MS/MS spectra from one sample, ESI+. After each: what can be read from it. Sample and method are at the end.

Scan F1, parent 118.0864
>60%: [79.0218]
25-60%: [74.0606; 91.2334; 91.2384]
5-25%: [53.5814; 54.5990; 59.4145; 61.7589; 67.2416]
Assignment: Composition C5H12NO2+; not identified further. This scan alone may not settle the call. Much of the strong signal is not assigned to this ion. It comes off at 97 s. CE 35.

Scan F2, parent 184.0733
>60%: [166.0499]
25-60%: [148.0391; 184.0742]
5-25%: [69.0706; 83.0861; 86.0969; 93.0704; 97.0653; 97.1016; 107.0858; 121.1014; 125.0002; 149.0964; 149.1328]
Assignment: Composition C5H15NO4P+; not identified further. This scan alone may not settle the call. Much of the strong signal is not assigned to this ion. The spectrum may be mixed. It comes off at 124 s. CE 35.

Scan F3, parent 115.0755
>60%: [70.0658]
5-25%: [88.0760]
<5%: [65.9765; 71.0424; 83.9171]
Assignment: Small ions: 70.0658 C4H8N+. Possible markers: 70.0658 (proline immonium). The spectrum may be mixed. It comes off at 128 s. CE 35.

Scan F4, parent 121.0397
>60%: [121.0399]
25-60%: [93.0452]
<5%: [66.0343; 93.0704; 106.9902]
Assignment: C6H5N2O+; most likely C6H4N2O as [M+H]+. No structure assigned. It comes off at 186 s. CE 35.
Peaks:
66.0343: C4H4N+ (loss of C2HNO)
93.0452: C5H5N2+ (loss of CO)
121.0399: C6H5N2O+ precursor

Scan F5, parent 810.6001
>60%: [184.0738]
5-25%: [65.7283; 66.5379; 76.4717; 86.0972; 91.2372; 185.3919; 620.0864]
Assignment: C46H85NO8P+; most likely C46H84NO8P as [M+H]+. No structure assigned. It comes off at 219 s. CE 35.
Peaks:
86.0972: C5H12N+
184.0738: C5H15NO4P+

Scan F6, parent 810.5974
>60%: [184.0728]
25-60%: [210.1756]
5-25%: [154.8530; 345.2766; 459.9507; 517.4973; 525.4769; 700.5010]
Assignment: C46H85NO8P+; most likely C46H84NO8P as [M+H]+. No structure assigned. Likely class: Glycerophospholipids. It comes off at 241 s. CE 35.
Peaks:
184.0728: C5H15NO4P+
517.4973: C35H65O2+
700.5010: C39H73O8P+•

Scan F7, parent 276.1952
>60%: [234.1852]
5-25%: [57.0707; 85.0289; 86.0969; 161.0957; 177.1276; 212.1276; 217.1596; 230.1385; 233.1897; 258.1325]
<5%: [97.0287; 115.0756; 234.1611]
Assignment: Best ion formula, uncertain: C17H26NO2+. It comes off at 248 s. CE 35.
Peaks:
57.0707: C4H9+
85.0289: C4H5O2+
86.0969: C5H12N+
115.0756: C6H11O2+
161.0957: C11H13O+
177.1276: C12H17O+ (loss of C5H9NO)
217.1596: C15H21O+ (loss of C2H5NO)
233.1897: C16H25O+ (loss of HNCO)
234.1852: C15H24NO+ (loss of C2H2O)

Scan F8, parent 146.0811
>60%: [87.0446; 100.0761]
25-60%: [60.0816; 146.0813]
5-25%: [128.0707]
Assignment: C6H12NO3+; most likely C6H11NO3 as [M+H]+. No structure assigned. The spectrum may be mixed. It comes off at 367 s. CE 35.
Peaks:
60.0816: C3H10N+ (loss of C3H2O3)
87.0446: C4H7O2+ (loss of C2H5NO)
100.0761: C5H10NO+ (loss of CH2O2)
128.0707: C6H10NO2+ (loss of H2O)
146.0813: C6H12NO3+ precursor

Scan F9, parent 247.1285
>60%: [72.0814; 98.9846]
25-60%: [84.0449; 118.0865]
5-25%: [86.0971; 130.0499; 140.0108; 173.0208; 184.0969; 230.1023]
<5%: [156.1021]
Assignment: C10H19N2O5+; most likely C10H18N2O5 as [M+H]+. No structure assigned. Likely class: Carboxylic acids and derivatives. It comes off at 389 s. CE 35.
Peaks:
72.0814: C4H10N+
84.0449: C4H6NO+
86.0971: C5H12N+
118.0865: C5H12NO2+
130.0499: C5H8NO3+
184.0969: C9H14NO3+ (loss of CH5NO2)
230.1023: C10H16NO5+ (loss of NH3)
Possible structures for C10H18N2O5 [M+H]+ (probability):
0.32 gamma-glutamylvaline, CC(C)C(NC(=O)CCC(N)C(=O)O)C(=O)O
0.09 2-amino-5-[[(1S)-1-carboxybutyl]amino]-5-oxopentanoic acid, CCCC(NC(=O)CCC(N)C(=O)O)C(=O)O
0.59 none of these

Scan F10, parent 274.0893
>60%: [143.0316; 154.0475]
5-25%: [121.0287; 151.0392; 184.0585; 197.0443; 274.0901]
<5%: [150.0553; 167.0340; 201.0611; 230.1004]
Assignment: Likely CC(NC(C=O)C(O)C(O)C(O)CO)C(=O)O (C9H17NO7, [M+Na]+). It comes off at 409 s. CE 35.
Peaks:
121.0287: C7H5O2+
143.0316: C4H8NaO4+
151.0392: C8H7O3+
154.0475: C5H9NNaO3+
167.0340: C8H7O4+
184.0585: C6H11NNaO4+ (loss of C3H6O3)
197.0443: C9H9O5+ (loss of H8NNaO2)
274.0901: C9H17NNaO7+ precursor
Possible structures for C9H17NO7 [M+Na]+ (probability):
0.77 CC(NC(C=O)C(O)C(O)C(O)CO)C(=O)O
0.03 CC(NC1C(O)OC(CO)C(O)C1O)C(=O)O (in silico)
0.20 none of these

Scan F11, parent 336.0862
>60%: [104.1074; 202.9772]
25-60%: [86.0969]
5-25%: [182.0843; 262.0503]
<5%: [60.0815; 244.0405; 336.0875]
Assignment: Small ions: 104.1074 C5H14NO+, 86.0969 C5H12N+. Possible markers: 104.1074 (choline). It comes off at 437 s. CE 35.

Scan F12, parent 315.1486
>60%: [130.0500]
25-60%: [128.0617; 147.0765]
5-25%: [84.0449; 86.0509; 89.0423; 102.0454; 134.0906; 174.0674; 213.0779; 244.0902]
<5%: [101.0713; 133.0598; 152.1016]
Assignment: Small ions: 147.0765 C5H11N2O3+, 130.0500 C5H8NO3+, 84.0449 C4H6NO+. Possible markers: 84.0449 (glutamate or glutamine fragment). It comes off at 443 s. CE 35.

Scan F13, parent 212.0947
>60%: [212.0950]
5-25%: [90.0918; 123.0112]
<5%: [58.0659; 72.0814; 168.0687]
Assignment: Composition C7H18NO4S+; not identified further. It comes off at 535 s. CE 35.
Peaks:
58.0659: C3H8N+
72.0814: C4H10N+
90.0918: C4H12NO+
123.0112: C3H7O3S+ (loss of C4H11NO)
168.0687: C5H14NO3S+ (loss of C2H4O)
212.0950: C7H18NO4S+ precursor
Possible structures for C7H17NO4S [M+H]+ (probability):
0.30 C[N+](C)(CCO)CCCS(=O)(=O)[O-]
0.70 none of these

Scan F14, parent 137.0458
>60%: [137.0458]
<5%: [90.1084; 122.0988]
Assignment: Composition C5H5N4O+; not identified further. This scan alone may not settle the call. It comes off at 542 s. CE 35.

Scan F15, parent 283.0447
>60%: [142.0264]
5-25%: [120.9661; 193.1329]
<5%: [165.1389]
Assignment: Composition C4H17N2O8P2+; not identified further. This scan alone may not settle the call. It comes off at 546 s. CE 35.
Peaks:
142.0264: C2H9NO4P+

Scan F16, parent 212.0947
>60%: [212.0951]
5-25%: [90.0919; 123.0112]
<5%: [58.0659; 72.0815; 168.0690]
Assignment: Composition C7H18NO4S+; not identified further. It comes off at 568 s. CE 35.
Peaks:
58.0659: C3H8N+
72.0815: C4H10N+
90.0919: C4H12NO+
123.0112: C3H7O3S+ (loss of C4H11NO)
168.0690: C5H14NO3S+ (loss of C2H4O)
212.0951: C7H18NO4S+ precursor
Possible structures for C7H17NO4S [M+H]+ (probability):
0.30 C[N+](C)(CCO)CCCS(=O)(=O)[O-]
0.70 none of these

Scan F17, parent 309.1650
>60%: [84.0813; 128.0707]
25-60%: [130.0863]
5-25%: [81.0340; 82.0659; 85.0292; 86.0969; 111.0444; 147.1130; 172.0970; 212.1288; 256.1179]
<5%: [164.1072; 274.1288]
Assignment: Tentatively fructosyl-lysine, NC(CCCCNCC(=O)C(O)C(O)C(O)CO)C(=O)O (C12H24N2O7, [M+H]+). It comes off at 575 s. CE 35.
Peaks:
81.0340: C5H5O+
82.0659: C5H8N+
84.0813: C5H10N+
85.0292: C4H5O2+
86.0969: C5H12N+
111.0444: C6H7O2+
128.0707: C6H10NO2+
130.0863: C6H12NO2+
147.1130: C6H15N2O2+
164.1072: C10H14NO+
172.0970: C8H14NO3+
212.1288: C11H18NO3+ (loss of CH7NO4)
256.1179: C12H18NO5+ (loss of 2 H2O + NH3)
274.1288: C12H20NO6+ (loss of H2O + NH3)
Possible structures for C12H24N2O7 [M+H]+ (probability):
0.52 fructosyl-lysine, NC(CCCCNCC(=O)C(O)C(O)C(O)CO)C(=O)O
0.09 NC(CCCCNC(C=O)C(O)C(O)C(O)CO)C(=O)O
0.07 NC(CCCCNC1OC(CO)C(O)C(O)C1O)C(=O)O
0.03 NC(CCCCNC1(CO)OC(CO)C(O)C1O)C(=O)O
0.03 Glucoselysine, NC(CCCCNC1C(O)OC(CO)C(O)C1O)C(=O)O
0.26 none of these

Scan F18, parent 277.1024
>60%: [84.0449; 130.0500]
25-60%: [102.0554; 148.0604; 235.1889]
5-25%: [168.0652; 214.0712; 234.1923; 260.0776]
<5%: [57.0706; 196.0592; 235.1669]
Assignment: Likely .gamma.-Glutamyl-L-glutamic Acid, NC(CCC(=O)NC(CCC(=O)O)C(=O)O)C(=O)O (C10H16N2O7, [M+H]+). It comes off at 605 s. CE 35.
Peaks:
57.0706: C4H9+
84.0449: C4H6NO+
102.0554: C4H8NO2+ (piece *CCC(N)C(=O)O)
130.0500: C5H8NO3+ (piece *C(=O)CCC(N)C(=O)O)
148.0604: C5H10NO4+ (piece *NC(CCC(=O)O)C(=O)O)
168.0652: C8H10NO3+
214.0712: C9H12NO5+ (loss of CH5NO2)
260.0776: C10H14NO7+ (loss of NH3)
Possible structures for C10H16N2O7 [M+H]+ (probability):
0.82 .gamma.-Glutamyl-L-glutamic Acid, NC(CCC(=O)NC(CCC(=O)O)C(=O)O)C(=O)O
0.05 Glu-glu, NC(CCC(=O)O)C(=O)NC(CCC(=O)O)C(=O)O
0.13 none of these

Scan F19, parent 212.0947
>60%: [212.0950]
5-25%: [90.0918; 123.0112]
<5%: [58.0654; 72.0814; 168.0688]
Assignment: Composition C7H18NO4S+; not identified further. It comes off at 709 s. CE 35.
Peaks:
58.0654: C3H8N+
72.0814: C4H10N+
90.0918: C4H12NO+
123.0112: C3H7O3S+ (loss of C4H11NO)
168.0688: C5H14NO3S+ (loss of C2H4O)
212.0950: C7H18NO4S+ precursor
Possible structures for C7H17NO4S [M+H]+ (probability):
0.30 C[N+](C)(CCO)CCCS(=O)(=O)[O-]
0.70 none of these

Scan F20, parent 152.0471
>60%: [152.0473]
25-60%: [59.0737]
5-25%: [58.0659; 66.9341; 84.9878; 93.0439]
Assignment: Tentative formulas, best first: C5H11ClNO2+ (score 0.11, explains 57%); C4H11NO3P+ (score 0.09, explains 57%). Small ions: 58.0659 C3H8N+. It comes off at 1015 s. CE 35.

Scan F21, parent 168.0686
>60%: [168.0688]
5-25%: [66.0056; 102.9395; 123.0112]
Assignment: Best ion formula, uncertain: C5H14NO3S+. It comes off at 1196 s. CE 35.
Peaks:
123.0112: C3H7O3S+ (loss of C2H7N)
168.0688: C5H14NO3S+ precursor

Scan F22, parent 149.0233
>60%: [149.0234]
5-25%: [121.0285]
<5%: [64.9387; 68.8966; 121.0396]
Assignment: Best ion formula, uncertain: C8H5O3+. It comes off at 1253 s. CE 35.
Peaks:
121.0285: C7H5O2+ (loss of CO)
149.0234: C8H5O3+ precursor

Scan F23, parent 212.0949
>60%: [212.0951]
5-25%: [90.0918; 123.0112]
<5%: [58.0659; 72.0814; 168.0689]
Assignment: Composition C7H18NO4S+; not identified further. Likely class: Organic sulfonic acids and derivatives. It comes off at 1350 s. CE 35.
Peaks:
58.0659: C3H8N+
72.0814: C4H10N+
90.0918: C4H12NO+
123.0112: C3H7O3S+ (loss of C4H11NO)
168.0689: C5H14NO3S+ (loss of C2H4O)
212.0951: C7H18NO4S+ precursor
Possible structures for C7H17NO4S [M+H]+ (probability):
0.30 C[N+](C)(CCO)CCCS(=O)(=O)[O-]
0.70 none of these

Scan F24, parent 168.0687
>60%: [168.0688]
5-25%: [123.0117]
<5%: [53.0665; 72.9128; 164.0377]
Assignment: Best ion formula, uncertain: C5H14NO3S+. May be an in-source fragment. It comes off at 1429 s. CE 35.
Peaks:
123.0117: C3H7O3S+ (loss of C2H7N)
168.0688: C5H14NO3S+ precursor

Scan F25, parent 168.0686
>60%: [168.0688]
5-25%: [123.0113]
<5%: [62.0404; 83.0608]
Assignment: Best ion formula, uncertain: C5H14NO3S+. May be an in-source fragment. It comes off at 1459 s. CE 35.
Peaks:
123.0113: C3H7O3S+ (loss of C2H7N)
168.0688: C5H14NO3S+ precursor

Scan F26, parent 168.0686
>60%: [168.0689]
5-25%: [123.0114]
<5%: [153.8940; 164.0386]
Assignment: Best ion formula, uncertain: C5H14NO3S+. It comes off at 1506 s. CE 35.
Peaks:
123.0114: C3H7O3S+ (loss of C2H7N)
168.0689: C5H14NO3S+ precursor

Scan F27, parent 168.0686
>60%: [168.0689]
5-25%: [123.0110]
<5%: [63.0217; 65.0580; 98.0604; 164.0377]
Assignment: Best ion formula, uncertain: C5H14NO3S+. May be an in-source fragment. It comes off at 1553 s. CE 35.
Peaks:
98.0604: C5H8NO+ (loss of H6O2S)
123.0110: C3H7O3S+ (loss of C2H7N)
168.0689: C5H14NO3S+ precursor

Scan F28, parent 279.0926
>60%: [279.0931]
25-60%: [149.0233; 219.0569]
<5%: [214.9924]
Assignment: Composition C18H16OP+; not identified further. This scan alone may not settle the call. It comes off at 1607 s. CE 35.

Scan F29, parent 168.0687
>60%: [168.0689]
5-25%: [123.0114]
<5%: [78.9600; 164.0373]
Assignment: Best ion formula, uncertain: C5H14NO3S+. Likely class: Organic sulfonic acids and derivatives. It comes off at 1623 s. CE 35.
Peaks:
123.0114: C3H7O3S+ (loss of C2H7N)
168.0689: C5H14NO3S+ precursor

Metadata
Organism: Mus musculus
Acquired on: Thermo Q Exactive Orbitrap
Preparation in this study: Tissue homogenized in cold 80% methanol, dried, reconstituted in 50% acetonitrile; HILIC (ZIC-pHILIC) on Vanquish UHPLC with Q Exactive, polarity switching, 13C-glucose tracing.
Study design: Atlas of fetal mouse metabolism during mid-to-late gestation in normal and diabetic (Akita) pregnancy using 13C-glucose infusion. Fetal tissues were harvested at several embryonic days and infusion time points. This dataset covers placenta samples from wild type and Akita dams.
Material: placenta
Genotype: wild type
Method: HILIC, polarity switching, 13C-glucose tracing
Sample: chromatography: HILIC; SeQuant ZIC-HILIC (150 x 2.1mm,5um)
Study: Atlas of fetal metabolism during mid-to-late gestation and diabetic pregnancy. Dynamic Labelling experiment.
